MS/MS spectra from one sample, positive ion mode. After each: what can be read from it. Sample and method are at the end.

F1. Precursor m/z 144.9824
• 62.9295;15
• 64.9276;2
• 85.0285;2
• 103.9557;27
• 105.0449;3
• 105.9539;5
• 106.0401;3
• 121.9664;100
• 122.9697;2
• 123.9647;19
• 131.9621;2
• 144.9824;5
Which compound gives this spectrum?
Likely inorganic or metal-containing ion. Confidence 0.80. Retention 8.1 min.

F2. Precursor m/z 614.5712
• 57.0704;19 (C4H9+)
• 83.0857;26 (C6H11+)
• 85.1013;18 (C6H13+)
• 95.0855;24 (C7H11+)
• 97.1012;16 (C7H13+)
• 121.1013;24 (C9H13+)
• 135.1172;19 (C10H15+)
• 149.1327;21 (C11H17+)
• 247.2421;62 (C18H31+)
• 248.2457;22
• 265.2525;100 (C18H33O+)
• 266.2567;24
• 283.2631;56 (C18H35O2+)
• 297.2786;80 (C19H37O2+)
Identity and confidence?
Tentatively (18-methoxy-18-oxooctadecan-7-yl) 12-hydroxyoctadecanoate, CCCCCCC(O)CCCCCCCCCCC(=O)OC(CCCCCC)CCCCCCCCCCC(=O)OC or a related isomer (C37H72O5, [M+NH4]+). Likely class: Fatty Acyls. Confidence 0.52. Retention 8.1 min.
Ranked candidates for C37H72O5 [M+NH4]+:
(18-methoxy-18-oxooctadecan-7-yl) 12-hydroxyoctadecanoate, CCCCCCC(O)CCCCCCCCCCC(=O)OC(CCCCCC)CCCCCCCCCCC(=O)OC 20%
not listed 80%

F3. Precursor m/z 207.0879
• 73.0651;11
• 95.0604;20 (C5H7N2+)
• 97.0760;22 (C5H9N2+)
• 98.0714;11 (C4H8N3+)
• 109.0762;17 (C6H9N2+)
• 110.0714;13 (C5H8N3+)
• 112.0870;14
• 122.0714;13 (C6H8N3+)
• 137.0826;100 (C6H9N4+)
• 150.1027;15
• 161.0825;23 (C8H9N4+)
• 163.0978;17 (C8H11N4+)
• 165.1136;16
• 179.0930;41 (C8H11N4O+)
What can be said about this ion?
Likely formula C9H10N4O2 ([M+H]+, ion C9H11N4O2+). Confidence 0.78. Retention 8.1 min.

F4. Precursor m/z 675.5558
• 81.0701;23 (C6H9+)
• 95.0856;26 (C7H11+)
• 107.0857;16 (C8H11+)
• 109.1014;25 (C8H13+)
• 121.1014;20 (C9H13+)
• 135.1171;26 (C10H15+)
• 147.1171;21 (C11H15+)
• 149.1328;25 (C11H17+)
• 161.1326;19 (C12H17+)
• 215.1794;17 (C16H23+)
• 265.2528;17 (C18H33O+)
• 339.2683;16 (C24H35O+)
• 357.2789;100 (C24H37O2+)
• 358.2828;25
What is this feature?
Tentative composition C42H75O6+. Likely class: Steroids and steroid derivatives. A better scan would help confirm this. Confidence 0.89. Retention 8.1 min.

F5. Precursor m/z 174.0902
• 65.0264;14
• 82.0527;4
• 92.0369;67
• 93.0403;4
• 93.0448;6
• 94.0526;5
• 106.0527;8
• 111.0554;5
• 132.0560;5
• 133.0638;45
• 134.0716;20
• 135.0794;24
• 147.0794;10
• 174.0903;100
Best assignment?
Mass differences fit HCN to 147.0794. Low-mass fragments fit 134.0716 C7H8N3+, 132.0560 C7H6N3+. No formula scored well. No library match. Retention 8.1 min.

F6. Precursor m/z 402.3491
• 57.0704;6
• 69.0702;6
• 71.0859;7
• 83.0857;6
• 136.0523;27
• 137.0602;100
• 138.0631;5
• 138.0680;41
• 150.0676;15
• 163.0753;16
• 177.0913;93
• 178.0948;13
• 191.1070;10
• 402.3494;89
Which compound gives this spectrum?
Low-mass fragments fit 137.0602 C8H9O2+, 83.0857 C6H11+, 71.0859 C5H11+, 69.0702 C5H9+, 57.0704 C4H9+. No formula scored well. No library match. Retention 8.2 min.

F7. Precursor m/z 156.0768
• 69.0451;41 (C3H5N2+)
• 70.0655;15 (C4H8N+)
• 72.0810;12 (C4H10N+)
• 85.0761;11 (C4H9N2+)
• 87.0553;17 (C3H7N2O+)
• 97.0760;17 (C5H9N2+)
• 98.0966;8
• 110.0715;100 (C5H8N3+)
• 111.0918;23
• 112.0870;19 (C5H10N3+)
• 112.1125;9
• 114.1028;28
• 138.1029;22
• 140.1188;8
What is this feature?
Tentatively histidine, NC(Cc1c[nH]cn1)C(=O)O (C6H9N3O2, [M+H]+). Confidence 0.62. Retention 8.2 min.
Ranked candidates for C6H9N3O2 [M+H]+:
histidine, NC(Cc1c[nH]cn1)C(=O)O 62%
not listed 38%

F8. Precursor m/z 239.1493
• 73.0288;22 (C3H5O2+)
• 89.0598;100 (C4H9O2+)
• 90.9770;10
• 123.0807;13 (C8H11O+)
• 132.0559;15
• 133.0862;68 (C6H13O3+)
• 159.0669;20
• 161.0822;14
• 163.0757;9
• 195.1237;19 (C8H19O5+)
• 198.0782;22
• 198.2228;9
• 199.0867;10
• 200.0936;30
Identity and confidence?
Likely formula C10H22O6 ([M+H]+, ion C10H23O6+). Confidence 0.83. Retention 8.2 min.
Ranked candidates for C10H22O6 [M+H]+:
pentaethylene glycol, OCCOCCOCCOCCOCCO 43%
not listed 57%

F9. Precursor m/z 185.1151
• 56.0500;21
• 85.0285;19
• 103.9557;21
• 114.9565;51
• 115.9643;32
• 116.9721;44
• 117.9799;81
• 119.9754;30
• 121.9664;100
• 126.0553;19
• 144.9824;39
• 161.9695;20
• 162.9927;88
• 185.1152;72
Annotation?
Low-mass fragments fit 126.0553 C6H8NO2+. No formula scored well. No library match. Retention 8.2 min.

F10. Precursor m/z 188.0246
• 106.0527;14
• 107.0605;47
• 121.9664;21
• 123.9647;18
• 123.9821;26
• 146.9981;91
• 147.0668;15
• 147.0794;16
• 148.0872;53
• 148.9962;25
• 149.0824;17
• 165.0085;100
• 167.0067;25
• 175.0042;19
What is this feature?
Reads as iron adduct ion (FeC5H12N2O2+). Confidence 0.65. Retention 8.2 min.

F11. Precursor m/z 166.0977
• 59.0608;9 (C2H7N2+)
• 69.0450;5 (C3H5N2+)
• 83.0605;19 (C4H7N2+)
• 107.0605;10 (C6H7N2+)
• 109.0762;6 (C6H9N2+)
• 122.0715;5 (C6H8N3+)
• 123.0793;5
• 124.0872;100 (C6H10N3+)
• 125.0714;12 (C6H9N2O+)
• 125.0825;86
• 148.0872;17 (C8H10N3+)
• 149.0823;4
• 150.1028;6
• 166.0976;65 (C8H12N3O+ precursor)
What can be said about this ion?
Likely formula C8H11N3O ([M+H]+, ion C8H12N3O+). Confidence 0.89. Retention 8.2 min.
Ranked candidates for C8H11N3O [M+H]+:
N-(2,5-dimethylpyrimidin-4-yl)acetamide, CC(=O)Nc1nc(C)ncc1C (in silico) 9%
CC(=O)Nc1cnc(C)nc1C (in silico) 4%
CC(=O)Nc1nc(C)cnc1C (in silico) 4%
not listed 83%

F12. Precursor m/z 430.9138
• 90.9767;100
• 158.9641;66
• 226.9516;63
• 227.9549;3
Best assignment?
Reads as salt cluster ion (C6H6O12Na7+). Confidence 0.84. Retention 8.2 min.

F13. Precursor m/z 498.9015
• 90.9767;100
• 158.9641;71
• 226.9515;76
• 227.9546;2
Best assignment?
Reads as salt cluster ion (C7H3O10F6Na6+). Confidence 0.96. Retention 8.2 min.

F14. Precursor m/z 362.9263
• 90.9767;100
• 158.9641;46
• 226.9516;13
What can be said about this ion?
Reads as salt cluster ion (C5H5O10Na6+). Confidence 0.94. Retention 8.2 min.

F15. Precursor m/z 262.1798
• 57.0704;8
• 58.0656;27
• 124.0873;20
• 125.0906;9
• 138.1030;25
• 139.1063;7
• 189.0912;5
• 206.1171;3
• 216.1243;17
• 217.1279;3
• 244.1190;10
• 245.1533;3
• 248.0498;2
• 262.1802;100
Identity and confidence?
Ion formula C16H24NO2+; adduct and structure open. A better scan would help confirm this. Retention 8.3 min.

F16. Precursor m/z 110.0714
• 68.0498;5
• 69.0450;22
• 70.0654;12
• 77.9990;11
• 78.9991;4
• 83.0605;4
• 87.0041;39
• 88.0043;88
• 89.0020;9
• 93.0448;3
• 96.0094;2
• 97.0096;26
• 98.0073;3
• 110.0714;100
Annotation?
Ion formula C5H8N3+; adduct and structure open. A better scan would help confirm this. Some main peaks are unassigned, so the spectrum may be mixed. Retention 8.3 min.

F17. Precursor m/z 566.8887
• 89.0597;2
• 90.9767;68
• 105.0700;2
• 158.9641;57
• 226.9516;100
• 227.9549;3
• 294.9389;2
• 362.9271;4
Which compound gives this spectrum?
Likely inorganic or metal-containing ion. Confidence 0.80. Retention 8.3 min.

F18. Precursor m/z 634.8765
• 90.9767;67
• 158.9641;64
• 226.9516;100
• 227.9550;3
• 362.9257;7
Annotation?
Likely inorganic or metal-containing ion. Confidence 0.80. Retention 8.3 min.

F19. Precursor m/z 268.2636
• 55.0548;15 (C4H7+)
• 57.0704;21 (C4H9+)
• 60.0448;22 (C2H6NO+)
• 69.0702;47 (C5H9+)
• 71.0858;14 (C5H11+)
• 83.0856;43 (C6H11+)
• 85.1014;9 (C6H13+)
• 90.9767;48
• 97.1013;27 (C7H13+)
• 111.1170;18 (C8H15+)
• 158.9642;10
• 172.9776;9
• 226.2530;51 (C15H32N+)
• 268.2635;100 (C17H34NO+ precursor)
What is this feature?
Tentative composition C17H34NO+. Confidence 0.88. Retention 8.3 min.

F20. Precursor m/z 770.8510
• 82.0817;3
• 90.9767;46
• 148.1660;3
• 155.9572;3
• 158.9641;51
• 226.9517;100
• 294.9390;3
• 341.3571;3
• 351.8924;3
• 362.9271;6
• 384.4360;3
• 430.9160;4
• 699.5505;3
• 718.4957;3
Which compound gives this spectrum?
Reads as salt cluster ion (C11H11O22Na12+). A better scan would help confirm this. Confidence 0.83. Retention 8.3 min.

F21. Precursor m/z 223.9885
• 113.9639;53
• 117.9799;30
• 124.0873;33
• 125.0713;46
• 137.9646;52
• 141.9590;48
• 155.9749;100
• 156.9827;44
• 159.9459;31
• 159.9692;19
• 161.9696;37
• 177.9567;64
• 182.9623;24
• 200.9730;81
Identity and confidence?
Likely inorganic or metal-containing ion. Confidence 0.80. Retention 8.3 min.

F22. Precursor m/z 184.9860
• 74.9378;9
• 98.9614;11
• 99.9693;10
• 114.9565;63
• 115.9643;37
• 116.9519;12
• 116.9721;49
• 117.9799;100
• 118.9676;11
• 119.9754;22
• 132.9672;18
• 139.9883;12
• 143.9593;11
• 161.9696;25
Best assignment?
Likely inorganic or metal-containing ion. Confidence 0.80. Retention 8.3 min.

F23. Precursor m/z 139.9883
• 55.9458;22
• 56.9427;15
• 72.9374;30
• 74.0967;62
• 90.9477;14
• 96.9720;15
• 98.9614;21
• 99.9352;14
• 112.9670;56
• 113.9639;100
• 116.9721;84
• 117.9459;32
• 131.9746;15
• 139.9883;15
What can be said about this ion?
Likely inorganic or metal-containing ion. Confidence 0.80. Retention 8.3 min.

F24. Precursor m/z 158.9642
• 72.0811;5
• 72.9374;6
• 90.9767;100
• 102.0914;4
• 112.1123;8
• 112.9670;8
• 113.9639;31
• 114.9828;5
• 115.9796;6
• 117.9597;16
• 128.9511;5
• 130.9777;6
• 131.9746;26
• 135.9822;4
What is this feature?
Likely inorganic or metal-containing ion. Confidence 0.80. Retention 8.3 min.

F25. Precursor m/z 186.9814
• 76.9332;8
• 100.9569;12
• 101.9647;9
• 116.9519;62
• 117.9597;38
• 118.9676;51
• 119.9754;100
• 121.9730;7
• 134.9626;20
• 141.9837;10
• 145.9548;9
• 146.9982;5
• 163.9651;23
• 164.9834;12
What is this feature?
Likely inorganic or metal-containing ion. Confidence 0.80. Retention 8.3 min.

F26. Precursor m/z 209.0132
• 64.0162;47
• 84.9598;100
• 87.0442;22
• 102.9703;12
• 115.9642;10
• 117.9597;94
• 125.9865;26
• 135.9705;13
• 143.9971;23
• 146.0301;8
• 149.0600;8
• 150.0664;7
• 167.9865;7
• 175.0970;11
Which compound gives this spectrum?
Likely inorganic or metal-containing ion. A better scan would help confirm this. Confidence 0.78. Retention 8.3 min.

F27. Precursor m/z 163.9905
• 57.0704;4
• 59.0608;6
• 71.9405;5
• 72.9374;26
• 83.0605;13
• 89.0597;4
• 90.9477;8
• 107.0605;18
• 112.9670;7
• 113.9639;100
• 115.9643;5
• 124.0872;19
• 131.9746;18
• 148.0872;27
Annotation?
Likely inorganic or metal-containing ion. Confidence 0.80. Retention 8.3 min.

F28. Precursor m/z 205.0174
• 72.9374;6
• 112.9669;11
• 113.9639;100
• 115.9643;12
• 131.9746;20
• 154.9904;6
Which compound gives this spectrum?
Likely inorganic or metal-containing ion. Confidence 0.80. Retention 8.3 min.

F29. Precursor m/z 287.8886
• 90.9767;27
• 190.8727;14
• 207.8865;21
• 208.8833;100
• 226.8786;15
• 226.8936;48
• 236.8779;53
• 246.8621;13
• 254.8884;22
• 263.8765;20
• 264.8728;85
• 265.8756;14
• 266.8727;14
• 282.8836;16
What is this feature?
Likely inorganic or metal-containing ion. Confidence 0.80. Retention 8.4 min.

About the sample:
Organism: Homo sapiens
Mass spectrometer: Q Exactive
Study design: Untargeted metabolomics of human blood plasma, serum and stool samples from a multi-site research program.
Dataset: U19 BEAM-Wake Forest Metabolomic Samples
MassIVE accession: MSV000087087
